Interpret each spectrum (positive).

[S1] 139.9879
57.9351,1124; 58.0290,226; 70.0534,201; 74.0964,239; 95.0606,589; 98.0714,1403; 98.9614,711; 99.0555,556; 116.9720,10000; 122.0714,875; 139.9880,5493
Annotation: Reads as inorganic or metal-containing ion. A better scan would help confirm this. (p = 0.78). Retention 9.1 min.

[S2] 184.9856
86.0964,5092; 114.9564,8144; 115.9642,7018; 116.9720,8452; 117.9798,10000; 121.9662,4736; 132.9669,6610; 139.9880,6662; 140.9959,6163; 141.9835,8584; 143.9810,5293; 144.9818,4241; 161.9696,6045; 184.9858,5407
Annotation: Reads as inorganic or metal-containing ion. (p = 0.65). Retention 9.1 min.

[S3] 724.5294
59.0494,3091 = C3H7O+; 67.0544,2384 = C5H7+; 81.0700,2761 = C6H9+; 86.0964,6250 = C5H12N+; 89.0597,5190; 91.0542,2266 = C7H7+; 95.0856,2732 = C7H11+; 146.9818,5142; 361.2738,9419 = C23H37O3+; 364.2610,4482 = C18H39NO4P+; 540.4755,10000; 541.4789,4304; 664.4675,7188 = C38H67NO6P+ (C3H8O lost); 665.4709,3252
Annotation: Tentative composition C41H75NO7P+. Class: Glycerophospholipids. A better scan would help confirm this. (p = 0.87). Retention 9.1 min.

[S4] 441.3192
57.0338,962 = C3H5O+; 67.0544,964 = C5H7+; 69.0700,1925 = C5H9+; 81.0700,1910 = C6H9+; 83.0856,1819 = C6H11+; 95.0856,2206 = C7H11+; 97.1013,1637 = C7H13+; 109.1012,1454 = C8H13+; 121.1013,1077 = C9H13+; 135.1168,1092 = C10H15+; 159.0653,10000 = C7H11O4+; 265.2529,1971 = C18H33O+ (C7H12O5 lost); 381.3000,4619 = C23H41O4+ (C2H4O2 lost); 382.3031,1015
Annotation: Ion C25H45O6+, likely [M+H]+ of C25H44O6; structure open. (p = 0.98). Retention 9.1 min.

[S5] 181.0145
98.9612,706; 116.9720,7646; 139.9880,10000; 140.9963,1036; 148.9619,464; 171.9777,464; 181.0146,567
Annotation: Reads as inorganic or metal-containing ion. (p = 0.80). Retention 9.1 min.

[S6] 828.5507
71.0731,695; 71.0856,655 = C5H11+; 81.0700,702 = C6H9+; 86.0965,7061 = C5H12N+; 91.0543,720 = C7H7+; 95.0856,827 = C7H11+; 146.9819,10000 = C2H5NaO4P+; 184.0735,2100; 623.5035,789; 645.4852,7578; 646.4885,2600; 769.4771,4629 = C43H71NaO8P+ (C3H9N lost); 770.4799,1658; 828.5511,3633 = C46H80NNaO8P+ (precursor)
Annotation: Ion C46H80NNaO8P+, likely [M+Na]+ of C46H80NO8P; structure open. (p = 0.84). Retention 9.1 min.

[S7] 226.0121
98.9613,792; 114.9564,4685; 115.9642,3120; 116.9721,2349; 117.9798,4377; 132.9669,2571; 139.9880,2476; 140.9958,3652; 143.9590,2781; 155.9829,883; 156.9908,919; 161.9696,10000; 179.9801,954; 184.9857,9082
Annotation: Reads as inorganic or metal-containing ion. (p = 0.80). Retention 9.1 min.

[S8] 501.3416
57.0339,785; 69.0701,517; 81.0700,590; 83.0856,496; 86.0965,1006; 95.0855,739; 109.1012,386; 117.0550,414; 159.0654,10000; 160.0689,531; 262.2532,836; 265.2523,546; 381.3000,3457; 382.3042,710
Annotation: Small ions: 95.0855 C7H11+, 86.0965 C5H12N+, 81.0700 C6H9+, 69.0701 C5H9+, 57.0339 C3H5O+. Retention 9.1 min.

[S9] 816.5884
57.0702,498 = C4H9+; 69.0700,378; 71.0856,386; 83.0855,340; 86.0965,2642 = C5H12N+; 89.0597,409; 124.9999,539; 146.9818,1432 = C2H5NaO4P+; 184.0734,10000; 185.0770,1169; 186.0778,335; 633.5220,369; 757.5137,820 = C43H75NaO7P+ (C3H9N lost); 816.5868,545 = C46H84NNaO7P+ (precursor)
Annotation: Tentative composition C46H84NNaO7P+. (p = 0.57). Retention 9.2 min.

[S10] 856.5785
67.0544,649 = C5H7+; 71.0731,650; 71.0856,679 = C5H11+; 86.0964,6860 = C5H12N+; 91.0542,697 = C7H7+; 95.0856,687 = C7H11+; 146.9818,10000 = C2H5NaO4P+; 184.0735,2085; 651.5342,804; 673.5158,7632; 674.5190,2769; 797.5084,5039 = C45H75NaO8P+ (C3H9N lost); 798.5118,2012; 856.5812,4248 = C48H84NNaO8P+ (precursor)
Annotation: Ion C48H84NNaO8P+, likely [M+Na]+ of C48H84NO8P; structure open. (p = 0.90). Retention 9.2 min.

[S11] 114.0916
54.0342,168 = C3H4N+ (C3H8O lost); 68.0496,742 = C4H6N+ (C2H6O lost); 69.0336,1453 = C4H5O+ (C2H7N lost); 69.0700,385 = C5H9+ (CH3NO lost); 70.0652,157 = C4H8N+ (C2H4O lost); 79.0543,368 = C6H7+ (H2O + NH3 lost); 83.0604,1584; 86.0602,377 = C4H8NO+ (C2H4 lost); 86.0713,539; 90.0008,310; 95.0604,158; 96.0809,414 = C6H10N+ (H2O lost); 97.0650,169 = C6H9O+ (NH3 lost); 114.0914,10000 = C6H12NO+ (precursor)
Annotation: The ion is C6H12NO+. (p = 1.00). Retention 9.2 min.
Structure candidates, most likely first: Caprolactam, OC1=NCCCCC1 as [M+H]+ (18%); Aminocaproic acid, NCCCCCC(=O)O as [M+H-H2O]+ (4%); none of these (78%)

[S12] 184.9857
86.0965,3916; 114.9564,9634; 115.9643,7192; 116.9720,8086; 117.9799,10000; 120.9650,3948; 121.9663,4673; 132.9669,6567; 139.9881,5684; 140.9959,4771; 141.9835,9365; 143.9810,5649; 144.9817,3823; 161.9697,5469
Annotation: Reads as inorganic or metal-containing ion. (p = 0.80). Retention 9.2 min.

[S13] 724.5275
67.0544,2954 = C5H7+; 79.0543,1945 = C6H7+; 81.0700,3044 = C6H9+; 89.0597,2412; 91.0543,2465 = C7H7+; 93.0700,2637 = C7H9+; 95.0856,2969 = C7H11+; 119.0856,2261 = C9H11+; 184.0735,7822 = C5H15NO4P+; 185.0770,2461; 266.2844,2250 = C18H36N+; 361.2739,10000 = C23H37O3+; 362.2773,1940; 364.2613,4932 = C18H39NO4P+
Annotation: Ion C41H75NO7P+, likely [M+H]+ of C41H74NO7P; structure open. Class: Glycerophospholipids. (p = 0.92). Retention 9.2 min.

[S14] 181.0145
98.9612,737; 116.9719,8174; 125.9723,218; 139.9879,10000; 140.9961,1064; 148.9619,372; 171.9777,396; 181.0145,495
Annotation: Reads as inorganic or metal-containing ion. (p = 0.80). Retention 9.2 min.

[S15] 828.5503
71.0730,690; 71.0856,655 = C5H11+; 81.0700,659 = C6H9+; 86.0965,7192 = C5H12N+; 91.0543,653 = C7H7+; 95.0856,760 = C7H11+; 146.9818,10000 = C2H5NaO4P+; 184.0735,2903; 623.5038,707; 645.4853,7090; 646.4885,2537; 769.4774,4255 = C43H71NaO8P+ (C3H9N lost); 770.4807,1639; 828.5516,3440 = C46H80NNaO8P+ (precursor)
Annotation: Ion C46H80NNaO8P+, likely [M+Na]+ of C46H80NO8P; structure open. (p = 0.84). Retention 9.2 min.

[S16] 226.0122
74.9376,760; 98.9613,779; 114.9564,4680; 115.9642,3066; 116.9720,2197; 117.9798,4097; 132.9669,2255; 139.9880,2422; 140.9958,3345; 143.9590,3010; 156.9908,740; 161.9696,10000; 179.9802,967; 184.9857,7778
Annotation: Reads as inorganic or metal-containing ion. (p = 0.80). Retention 9.2 min.

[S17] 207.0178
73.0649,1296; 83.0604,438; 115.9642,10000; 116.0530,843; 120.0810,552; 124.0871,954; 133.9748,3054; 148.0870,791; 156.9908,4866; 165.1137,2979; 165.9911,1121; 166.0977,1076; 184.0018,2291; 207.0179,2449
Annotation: No confident match or formula. Retention 9.2 min.

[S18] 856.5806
67.0544,610 = C5H7+; 71.0731,646; 81.0699,662 = C6H9+; 86.0965,7153 = C5H12N+; 91.0543,639 = C7H7+; 95.0856,689 = C7H11+; 146.9819,10000 = C2H5NaO4P+; 184.0735,970; 651.5349,720; 673.5159,7080; 674.5190,2656; 797.5089,4646 = C45H75NaO8P+ (C3H9N lost); 798.5120,1929; 856.5817,3965 = C48H84NNaO8P+ (precursor)
Annotation: Ion C48H84NNaO8P+, likely [M+Na]+ of C48H84NO8P; structure open. (p = 0.90). Retention 9.2 min.

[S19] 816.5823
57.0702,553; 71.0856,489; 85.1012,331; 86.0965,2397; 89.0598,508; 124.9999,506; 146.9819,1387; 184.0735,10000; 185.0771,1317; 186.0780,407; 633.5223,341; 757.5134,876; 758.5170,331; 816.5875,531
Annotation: Small ions: 89.0598 C4H9O2+, 86.0965 C5H12N+, 57.0702 C4H9+. Retention 9.3 min.

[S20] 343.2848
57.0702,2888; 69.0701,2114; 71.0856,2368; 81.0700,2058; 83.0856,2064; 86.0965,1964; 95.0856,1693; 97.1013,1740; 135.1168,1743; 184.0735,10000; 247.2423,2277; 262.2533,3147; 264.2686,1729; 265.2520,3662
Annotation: Small ions: 135.1168 C10H15+, 97.1013 C7H13+, 95.0856 C7H11+, 86.0965 C5H12N+, 83.0856 C6H11+, 81.0700 C6H9+, 71.0856 C5H11+, 69.0701 C5H9+, 57.0702 C4H9+. Retention 9.3 min.

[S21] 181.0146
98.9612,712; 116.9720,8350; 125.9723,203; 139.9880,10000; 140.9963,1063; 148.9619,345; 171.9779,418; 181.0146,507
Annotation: Reads as inorganic or metal-containing ion. (p = 0.80). Retention 9.3 min.

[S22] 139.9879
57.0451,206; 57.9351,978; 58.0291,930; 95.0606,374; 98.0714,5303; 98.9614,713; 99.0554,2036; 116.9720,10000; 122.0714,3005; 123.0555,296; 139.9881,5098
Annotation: Reads as inorganic or metal-containing ion. A better scan would help confirm this. (p = 0.78). Retention 9.3 min.

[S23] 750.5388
57.0702,1349 = C4H9+; 59.0495,1158 = C3H7O+; 67.0544,1379 = C5H7+; 71.0856,1282 = C5H11+; 81.0700,1462 = C6H9+; 89.0597,1853; 91.0543,1266 = C7H7+; 93.0700,1201 = C7H9+; 95.0856,1377 = C7H11+; 184.0735,10000 = C5H15NO4P+; 361.2739,3257 = C23H37O3+; 387.2895,1405 = C25H39O3+; 390.2769,1522 = C20H41NO4P+; 609.5239,1099 = C41H69O3+ (C2H8NO4P lost)
Annotation: Tentative composition C43H77NO7P+. A better scan would help confirm this. (p = 0.73). Retention 9.3 min.

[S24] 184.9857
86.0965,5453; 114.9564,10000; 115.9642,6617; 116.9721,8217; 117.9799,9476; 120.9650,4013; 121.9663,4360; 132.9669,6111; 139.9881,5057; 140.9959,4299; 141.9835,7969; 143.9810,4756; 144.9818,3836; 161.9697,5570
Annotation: Reads as inorganic or metal-containing ion. (p = 0.65). Retention 9.3 min.

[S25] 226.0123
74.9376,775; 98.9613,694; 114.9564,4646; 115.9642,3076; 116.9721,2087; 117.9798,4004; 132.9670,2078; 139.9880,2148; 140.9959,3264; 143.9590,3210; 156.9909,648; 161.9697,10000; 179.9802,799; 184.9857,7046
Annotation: Reads as inorganic or metal-containing ion. (p = 0.80). Retention 9.3 min.

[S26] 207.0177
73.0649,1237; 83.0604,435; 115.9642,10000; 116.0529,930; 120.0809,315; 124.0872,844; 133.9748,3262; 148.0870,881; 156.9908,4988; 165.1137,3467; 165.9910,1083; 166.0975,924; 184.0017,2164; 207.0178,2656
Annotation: No confident match or formula. Retention 9.3 min.

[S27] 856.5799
71.0730,696; 86.0965,7173 = C5H12N+; 89.0597,961; 91.0543,759 = C7H7+; 95.0856,806 = C7H11+; 146.9818,10000 = C2H5NaO4P+; 184.0735,1543; 672.5045,1129; 673.5154,7114; 674.5187,2532; 796.4960,802; 797.5083,4526 = C45H75NaO8P+ (C3H9N lost); 798.5120,1809; 856.5815,4019 = C48H84NNaO8P+ (precursor)
Annotation: Ion C48H84NNaO8P+, likely [M+Na]+ of C48H84NO8P; structure open. (p = 0.89). Retention 9.3 min.

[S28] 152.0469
69.9934,275; 77.9987,200; 78.9988,509; 88.0042,2534; 89.0019,940; 91.0082,340; 100.0140,367; 110.0200,626; 111.0200,10000 = C4H8KO+ (C2H3N lost); 112.0176,3853; 115.9638,722; 117.9592,264; 138.9799,276
Annotation: Tentative composition C6H11KNO+. Another ion of the same compound would help confirm this. (p = 0.55). Retention 9.3 min.

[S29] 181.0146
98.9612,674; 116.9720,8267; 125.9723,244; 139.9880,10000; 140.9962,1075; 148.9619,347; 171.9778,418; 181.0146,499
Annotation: Reads as inorganic or metal-containing ion. (p = 0.80). Retention 9.4 min.

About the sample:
MS platform: Q Exactive
Study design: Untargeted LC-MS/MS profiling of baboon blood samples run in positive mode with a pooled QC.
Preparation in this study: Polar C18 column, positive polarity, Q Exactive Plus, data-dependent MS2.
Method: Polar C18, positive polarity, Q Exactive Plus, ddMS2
Run type: pooled QC
Study: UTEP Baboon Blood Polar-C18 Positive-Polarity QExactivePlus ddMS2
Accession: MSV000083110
